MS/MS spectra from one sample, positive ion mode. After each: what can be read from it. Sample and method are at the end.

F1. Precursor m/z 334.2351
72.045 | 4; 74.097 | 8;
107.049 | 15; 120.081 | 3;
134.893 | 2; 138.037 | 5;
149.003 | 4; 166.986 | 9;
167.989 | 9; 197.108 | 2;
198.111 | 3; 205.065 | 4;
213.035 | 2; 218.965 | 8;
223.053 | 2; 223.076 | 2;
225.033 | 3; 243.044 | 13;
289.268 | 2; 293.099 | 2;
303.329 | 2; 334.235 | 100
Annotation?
The ion is C18H33NNaO3+. This ion alone may not settle the call. Observed at 7.0 min.

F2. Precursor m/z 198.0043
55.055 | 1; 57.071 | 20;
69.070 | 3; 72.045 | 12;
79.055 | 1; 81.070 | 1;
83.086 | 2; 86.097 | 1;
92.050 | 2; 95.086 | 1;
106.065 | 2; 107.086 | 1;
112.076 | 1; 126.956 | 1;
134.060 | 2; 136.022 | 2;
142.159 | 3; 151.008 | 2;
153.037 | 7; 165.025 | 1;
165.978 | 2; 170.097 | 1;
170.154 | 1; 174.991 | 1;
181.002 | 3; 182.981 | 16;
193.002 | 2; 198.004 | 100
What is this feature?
Formula: undetermined. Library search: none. Observed at 7.1 min.

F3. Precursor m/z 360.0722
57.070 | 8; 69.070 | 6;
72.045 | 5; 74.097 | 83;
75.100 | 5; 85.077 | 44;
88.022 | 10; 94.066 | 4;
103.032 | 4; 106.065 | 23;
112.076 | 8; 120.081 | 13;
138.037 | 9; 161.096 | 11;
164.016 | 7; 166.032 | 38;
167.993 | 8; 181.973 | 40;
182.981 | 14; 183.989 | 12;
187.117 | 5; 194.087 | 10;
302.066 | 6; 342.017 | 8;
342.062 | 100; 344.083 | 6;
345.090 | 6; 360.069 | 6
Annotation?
Neutral losses: H2O to 342.062. By mass alone: 120.081 C8H10N+, 112.076 C6H10NO+, 106.065 C7H8N+, 85.077 C4H9N2+, 74.097 C4H12N+, 72.045 C3H6NO+, 69.070 C5H9+, 57.070 C4H9+. Formula: undetermined. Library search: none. Observed at 7.3 min.

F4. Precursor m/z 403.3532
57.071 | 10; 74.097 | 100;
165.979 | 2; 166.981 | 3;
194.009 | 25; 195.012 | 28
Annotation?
Tentative composition C22H47N2O4+. A better scan would help confirm this. Estimated probability 0.82. Observed at 7.3 min.
Assigned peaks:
- 57.071 C4H9+
- 74.097 C4H12N+

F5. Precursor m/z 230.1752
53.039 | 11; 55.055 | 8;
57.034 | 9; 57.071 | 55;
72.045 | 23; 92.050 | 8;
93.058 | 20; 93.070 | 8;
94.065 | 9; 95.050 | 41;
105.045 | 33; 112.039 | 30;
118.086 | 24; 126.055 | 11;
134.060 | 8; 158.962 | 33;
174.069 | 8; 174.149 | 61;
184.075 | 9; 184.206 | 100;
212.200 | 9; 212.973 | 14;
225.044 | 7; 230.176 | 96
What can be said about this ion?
The ion is C12H24NO3+. This ion alone may not settle the call. Estimated probability 0.97. Observed at 6.7 min.
Assigned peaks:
- 53.039 C4H5+
- 55.055 C4H7+
- 57.034 C3H5O+
- 57.071 C4H9+
- 72.045 C3H6NO+
- 92.050 C6H6N+
- 93.058 C6H7N+•
- 93.070 C7H9+
- 94.065 C6H8N+
- 95.050 C6H7O+
- 112.039 C5H6NO2+
- 118.086 C5H12NO2+
- 126.055 C6H8NO2+
- 174.149 C9H20NO2+ loss of C3H4O
- 230.176 precursor

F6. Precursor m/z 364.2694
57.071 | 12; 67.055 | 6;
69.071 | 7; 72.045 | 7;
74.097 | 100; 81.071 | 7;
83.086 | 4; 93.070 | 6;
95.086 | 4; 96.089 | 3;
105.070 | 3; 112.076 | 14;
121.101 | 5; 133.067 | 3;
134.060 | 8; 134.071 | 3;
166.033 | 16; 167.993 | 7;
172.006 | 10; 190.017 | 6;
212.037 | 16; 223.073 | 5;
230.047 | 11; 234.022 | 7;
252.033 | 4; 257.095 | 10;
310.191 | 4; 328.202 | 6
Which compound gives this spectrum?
Tentative composition C18H38NO6+. Estimated probability 0.69. Observed at 6.8 min.
Assigned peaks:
- 57.071 C4H9+
- 67.055 C5H7+
- 69.071 C5H9+
- 72.045 C3H6NO+
- 74.097 C4H12N+
- 81.071 C6H9+
- 83.086 C6H11+
- 93.070 C7H9+
- 95.086 C7H11+
- 112.076 C6H10NO+
- 121.101 C9H13+
- 134.060 C8H8NO+

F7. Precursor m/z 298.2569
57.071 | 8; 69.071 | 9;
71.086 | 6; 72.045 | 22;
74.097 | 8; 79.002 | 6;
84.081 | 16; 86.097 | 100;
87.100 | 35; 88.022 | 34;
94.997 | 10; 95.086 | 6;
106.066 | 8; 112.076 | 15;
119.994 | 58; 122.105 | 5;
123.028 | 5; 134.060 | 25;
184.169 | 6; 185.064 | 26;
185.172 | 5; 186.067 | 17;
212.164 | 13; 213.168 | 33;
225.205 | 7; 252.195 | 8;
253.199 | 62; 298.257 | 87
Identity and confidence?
Neutral losses: C2H7N to 253.199. By mass alone: 95.086 C7H11+, 86.097 C5H12N+, 84.081 C5H10N+, 74.097 C4H12N+, 69.071 C5H9+. Formula: undetermined. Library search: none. Observed at 7.3 min.

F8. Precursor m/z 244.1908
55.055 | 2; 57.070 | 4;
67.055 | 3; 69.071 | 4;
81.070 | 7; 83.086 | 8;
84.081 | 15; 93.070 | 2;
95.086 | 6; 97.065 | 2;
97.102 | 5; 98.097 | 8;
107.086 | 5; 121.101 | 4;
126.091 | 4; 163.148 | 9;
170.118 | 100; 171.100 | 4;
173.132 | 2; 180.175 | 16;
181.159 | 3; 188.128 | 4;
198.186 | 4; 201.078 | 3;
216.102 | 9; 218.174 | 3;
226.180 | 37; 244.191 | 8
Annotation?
Likely formula C13H25NO3 ([M+H]+, ion C13H26NO3+). Estimated probability 0.83. Observed at 6.8 min.
Assigned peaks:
- 69.071 C5H9+
- 81.070 C6H9+
- 83.086 C6H11+
- 84.081 C5H10N+
- 95.086 C7H11+
- 97.102 C7H13+
- 98.097 C6H12N+
- 107.086 C8H11+
- 121.101 C9H13+
- 163.148 C12H19+ loss of CH7NO3
- 170.118 C9H16NO2+ loss of C4H10O
- 180.175 C12H22N+ loss of CH2O2 + H2O
- 226.180 C13H24NO2+ loss of H2O
- 244.191 precursor

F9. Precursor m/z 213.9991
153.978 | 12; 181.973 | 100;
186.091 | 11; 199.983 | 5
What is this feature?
Likely formula C8H7NO2S2 ([M+H]+, ion C8H8NO2S2+). Estimated probability 0.81. Observed at 6.8 min.
Assigned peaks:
- 153.978 C6H4NS2+ loss of C2H4O2
- 181.973 C7H4NOS2+ loss of CH4O
- 199.983 C7H6NO2S2+ loss of CH2

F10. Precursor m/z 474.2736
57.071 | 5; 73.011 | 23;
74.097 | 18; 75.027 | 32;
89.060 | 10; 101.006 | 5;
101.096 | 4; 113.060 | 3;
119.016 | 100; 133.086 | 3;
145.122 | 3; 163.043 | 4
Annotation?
By mass alone: 89.060 C4H9O2+, 74.097 C4H12N+. Formula: undetermined. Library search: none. Observed at 6.6 min.

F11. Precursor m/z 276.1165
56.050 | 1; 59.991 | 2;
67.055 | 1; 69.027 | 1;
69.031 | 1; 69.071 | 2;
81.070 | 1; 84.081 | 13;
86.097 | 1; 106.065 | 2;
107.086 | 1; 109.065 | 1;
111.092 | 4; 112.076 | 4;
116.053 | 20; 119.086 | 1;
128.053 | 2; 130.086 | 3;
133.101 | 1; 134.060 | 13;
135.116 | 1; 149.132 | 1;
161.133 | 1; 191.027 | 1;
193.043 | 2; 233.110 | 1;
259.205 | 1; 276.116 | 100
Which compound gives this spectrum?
Tentative composition C14H18N3OS+. Estimated probability 0.84. Observed at 7.2 min.
Assigned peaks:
- 59.991 CH2NS+
- 69.071 C5H9+
- 81.070 C6H9+
- 84.081 C5H10N+
- 86.097 C5H12N+
- 106.065 C7H8N+
- 111.092 C6H11N2+
- 112.076 C6H10NO+
- 116.053 C5H10NS+
- 119.086 C9H11+
- 128.053 C6H10NS+
- 134.060 C8H8NO+
- 149.132 C11H17+
- 161.133 C12H17+
- 191.027 C9H7N2OS+ loss of C5H11N
- 193.043 C9H9N2OS+ loss of C5H9N
- 276.116 precursor

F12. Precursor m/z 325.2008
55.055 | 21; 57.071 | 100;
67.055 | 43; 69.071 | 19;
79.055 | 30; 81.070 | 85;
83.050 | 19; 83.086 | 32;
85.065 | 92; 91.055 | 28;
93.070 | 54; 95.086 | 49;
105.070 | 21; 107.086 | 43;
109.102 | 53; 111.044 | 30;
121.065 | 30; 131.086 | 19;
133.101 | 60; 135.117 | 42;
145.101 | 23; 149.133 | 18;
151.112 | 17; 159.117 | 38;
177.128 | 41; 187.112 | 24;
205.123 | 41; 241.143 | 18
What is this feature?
Likely formula C18H28O5 ([M+H]+, ion C18H29O5+). Estimated probability 0.79. Observed at 7.3 min.
Assigned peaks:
- 55.055 C4H7+
- 57.071 C4H9+
- 67.055 C5H7+
- 69.071 C5H9+
- 79.055 C6H7+
- 81.070 C6H9+
- 83.050 C5H7O+
- 83.086 C6H11+
- 85.065 C5H9O+
- 91.055 C7H7+
- 93.070 C7H9+
- 95.086 C7H11+
- 105.070 C8H9+
- 107.086 C8H11+
- 109.102 C8H13+
- 111.044 C6H7O2+
- 121.065 C8H9O+
- 131.086 C10H11+
- 133.101 C10H13+
- 135.117 C10H15+
- 145.101 C11H13+
- 149.133 C11H17+
- 151.112 C10H15O+
- 159.117 C12H15+
- 177.128 C12H17O+
- 205.123 C13H17O2+

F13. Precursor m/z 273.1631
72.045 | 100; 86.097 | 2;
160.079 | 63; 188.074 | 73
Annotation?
Candidate ion formulas, none certain: C13H25N2O2S+ (score 0.88, explains 100%). If right, neutral C13H24N2O2S, [M+H]+. Assuming C13H25N2O2S+: peaks explained: 188.074 C8H14NO2S+, 160.079 C7H14NOS+, 72.045 C3H6NO+. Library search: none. Observed at 7.4 min.

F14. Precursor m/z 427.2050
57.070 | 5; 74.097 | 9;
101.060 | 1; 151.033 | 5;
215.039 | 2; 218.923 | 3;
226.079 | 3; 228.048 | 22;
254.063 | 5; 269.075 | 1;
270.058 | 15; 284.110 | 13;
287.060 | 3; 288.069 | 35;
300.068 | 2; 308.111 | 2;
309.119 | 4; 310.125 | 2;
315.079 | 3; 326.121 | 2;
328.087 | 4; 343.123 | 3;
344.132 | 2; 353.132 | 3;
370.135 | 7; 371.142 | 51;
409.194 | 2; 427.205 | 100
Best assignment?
Neutral losses: C4H8 to 371.142. By mass alone: 74.097 C4H12N+, 57.070 C4H9+. Formula: undetermined. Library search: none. Observed at 7.3 min.

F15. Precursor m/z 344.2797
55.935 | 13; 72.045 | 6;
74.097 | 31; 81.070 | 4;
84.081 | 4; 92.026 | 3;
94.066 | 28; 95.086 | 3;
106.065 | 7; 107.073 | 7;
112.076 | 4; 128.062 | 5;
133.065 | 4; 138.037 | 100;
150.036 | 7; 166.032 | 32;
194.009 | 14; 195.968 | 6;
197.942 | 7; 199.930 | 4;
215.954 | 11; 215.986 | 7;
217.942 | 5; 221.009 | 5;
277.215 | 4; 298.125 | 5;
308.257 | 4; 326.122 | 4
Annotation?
Tentative composition C19H38NO4+. Some main peaks are unassigned, so the spectrum may be mixed. Observed at 6.7 min.

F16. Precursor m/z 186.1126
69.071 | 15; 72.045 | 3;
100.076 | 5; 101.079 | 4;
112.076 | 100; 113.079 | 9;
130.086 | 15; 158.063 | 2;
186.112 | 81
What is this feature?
Likely formula C9H15NO3 ([M+H]+, ion C9H16NO3+). Estimated probability 0.86. Observed at 6.9 min.
Assigned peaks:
- 69.071 C5H9+
- 100.076 C5H10NO+ loss of C4H6O2
- 112.076 C6H10NO+ loss of C3H6O2
- 130.086 C6H12NO2+ loss of C3H4O
- 186.112 precursor

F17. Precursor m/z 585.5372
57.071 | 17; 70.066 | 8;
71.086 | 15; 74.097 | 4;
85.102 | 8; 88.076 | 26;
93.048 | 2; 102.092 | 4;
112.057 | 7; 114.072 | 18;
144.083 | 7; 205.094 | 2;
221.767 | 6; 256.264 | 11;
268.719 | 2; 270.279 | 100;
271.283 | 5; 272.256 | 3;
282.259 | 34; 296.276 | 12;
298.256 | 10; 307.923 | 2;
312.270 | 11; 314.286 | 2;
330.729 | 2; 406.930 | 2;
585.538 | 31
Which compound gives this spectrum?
By mass alone: 88.076 C4H10NO+, 71.086 C5H11+. Formula: undetermined. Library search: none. Observed at 7.3 min.

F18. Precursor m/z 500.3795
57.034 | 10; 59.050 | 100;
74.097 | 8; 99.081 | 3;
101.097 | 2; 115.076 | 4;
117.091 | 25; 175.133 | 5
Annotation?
[M+NH4]+ of C24H50O9, probably PPG (8), CC(O)COC(C)COC(C)COC(C)COC(C)COC(C)COC(C)COC(C)CO. Likely class: Organooxygen compounds. Estimated probability 0.72. Observed at 7.1 min.
Assigned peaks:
- 57.034 C3H5O+
- 59.050 C3H7O+
- 115.076 C6H11O2+
- 117.091 C6H13O2+
- 175.133 C9H19O3+
Chance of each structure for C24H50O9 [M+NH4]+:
- PPG (8), CC(O)COC(C)COC(C)COC(C)COC(C)COC(C)COC(C)COC(C)CO: 72%
- CC(O)COC(C)COC(C)COC(C)COCC(C)OCC(C)OCC(C)OCC(C)O: 6%
- none of these: 22%

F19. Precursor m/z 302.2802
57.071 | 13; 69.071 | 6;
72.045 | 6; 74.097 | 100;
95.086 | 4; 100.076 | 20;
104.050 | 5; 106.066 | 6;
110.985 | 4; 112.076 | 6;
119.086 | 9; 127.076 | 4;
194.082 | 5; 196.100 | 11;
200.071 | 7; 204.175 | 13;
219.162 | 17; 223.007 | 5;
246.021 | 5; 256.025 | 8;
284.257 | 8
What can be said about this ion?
By mass alone: 100.076 C5H10NO+, 74.097 C4H12N+, 69.071 C5H9+. Candidate ion formulas, none certain: C16H36N3O2+ (score 0.20, explains 49%). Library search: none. Observed at 6.8 min.

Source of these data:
Acquired on: Q Exactive HF
Preparation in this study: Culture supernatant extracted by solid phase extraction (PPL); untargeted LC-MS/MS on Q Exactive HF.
Extract: solid phase extraction (PPL)
Material: culture supernatant
Study: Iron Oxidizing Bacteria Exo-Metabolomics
Tags: Non-targeted Metabolomics, Iron Oxidizing Bacteria, Exo-Metabolome
